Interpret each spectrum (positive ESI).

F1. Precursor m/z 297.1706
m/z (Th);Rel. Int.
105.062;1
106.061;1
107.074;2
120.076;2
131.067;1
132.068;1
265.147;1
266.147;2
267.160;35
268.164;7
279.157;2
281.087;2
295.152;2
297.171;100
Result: Precursor loses CH2O to 267.160. Ranked ion formulas (unconfirmed): C17H21N4O+ 0.56. Top candidate: [M+H]+ of C17H20N4O. Under C17H21N4O+: fragment formulas: 279.157 C17H19N4+, 267.160 C16H19N4+. Eluted at 10.4 min.

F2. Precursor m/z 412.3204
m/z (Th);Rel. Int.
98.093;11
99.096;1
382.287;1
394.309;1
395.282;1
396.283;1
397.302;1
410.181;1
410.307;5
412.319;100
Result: Ion formula C27H42NO2+; adduct and structure open. Eluted at 11.1 min.

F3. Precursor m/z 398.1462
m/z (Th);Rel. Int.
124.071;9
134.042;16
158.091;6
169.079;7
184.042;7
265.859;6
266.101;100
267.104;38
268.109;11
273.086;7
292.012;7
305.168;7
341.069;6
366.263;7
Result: Ion formula probably C16H24N5O5S+. A better scan would help confirm this. Estimated probability 0.51. Eluted at 9.3 min.
Structure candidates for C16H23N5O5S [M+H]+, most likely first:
  0.07 2-Methylthioribosyl-trans-zeatin, CSc1nc(NCC=C(C)CO)c2ncn(C3OC(CO)C(O)C3O)c2n1
  0.05 CSc1nc(NC(O)C=C(C)C)c2ncn(C3OC(CO)C(O)C3O)c2n1
  0.88 none of these
Annotated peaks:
  158.091: C6H12N3O2+
  184.042: C8H10NO2S+
  273.086: C14H13N2O4+

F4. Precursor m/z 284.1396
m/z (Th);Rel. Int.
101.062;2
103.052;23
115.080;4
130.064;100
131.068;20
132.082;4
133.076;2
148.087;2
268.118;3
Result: Tentatively cyclo(L-Trp-L-Pro), O=C1NC(Cc2c[nH]c3ccccc23)C(=O)N2CCCC12 or a related isomer (C16H17N3O2, [M+H]+). Estimated probability 0.53. Eluted at 9.4 min.
Structure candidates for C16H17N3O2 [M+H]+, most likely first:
  0.40 cyclo(L-Trp-L-Pro), O=C1NC(Cc2c[nH]c3ccccc23)C(=O)N2CCCC12
  0.60 none of these
Annotated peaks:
  130.064: C9H8N+
  132.082: C9H10N+

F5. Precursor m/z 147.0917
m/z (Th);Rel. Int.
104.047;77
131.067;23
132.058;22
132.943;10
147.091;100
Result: [M+H]+ of C9H10N2; best candidate, uncertain: 2-Phenyl-2-imidazoline, c1ccc(C2=NCCN2)cc1. Estimated probability 0.68. Eluted at 11.4 min.
Structure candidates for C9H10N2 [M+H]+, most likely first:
  0.68 2-Phenyl-2-imidazoline, c1ccc(C2=NCCN2)cc1
  0.32 none of these
Annotated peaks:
  104.047: C7H6N+
  147.091: C9H11N2+ (precursor)

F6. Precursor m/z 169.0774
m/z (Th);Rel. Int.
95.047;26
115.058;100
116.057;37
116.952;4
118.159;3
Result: Ion formula probably C11H9N2+. Much of the strong signal is not assigned to this ion. Eluted at 11.2 min.

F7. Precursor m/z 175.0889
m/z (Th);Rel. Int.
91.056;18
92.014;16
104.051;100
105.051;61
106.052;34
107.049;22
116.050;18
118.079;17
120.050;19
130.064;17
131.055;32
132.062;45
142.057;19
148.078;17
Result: Precursor loses HCN to 148.078. Eluted at 10.7 min.

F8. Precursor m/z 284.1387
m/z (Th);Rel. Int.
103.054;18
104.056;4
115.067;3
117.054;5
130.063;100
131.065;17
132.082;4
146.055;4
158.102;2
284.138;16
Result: Tentatively cyclo(L-Trp-L-Pro), O=C1NC(Cc2c[nH]c3ccccc23)C(=O)N2CCCC12 or a related isomer (C16H17N3O2, [M+H]+). Estimated probability 0.53. Eluted at 9.3 min.
Structure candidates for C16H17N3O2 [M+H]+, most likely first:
  0.39 cyclo(L-Trp-L-Pro), O=C1NC(Cc2c[nH]c3ccccc23)C(=O)N2CCCC12
  0.61 none of these
Annotated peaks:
  103.054: C8H7+
  130.063: C9H8N+
  284.138: C16H18N3O2+ (precursor)

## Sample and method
Source: Bacteria (unidentified marine isolate)
Mass spectrometer: micrOTOF-Q II
Sample: material: bacterial culture extract; medium: A1 liquid medium; insecticidal activity class: C; extract: ethyl acetate; method: C18 reverse phase, ESI positive, micrOTOF-Q II
Study: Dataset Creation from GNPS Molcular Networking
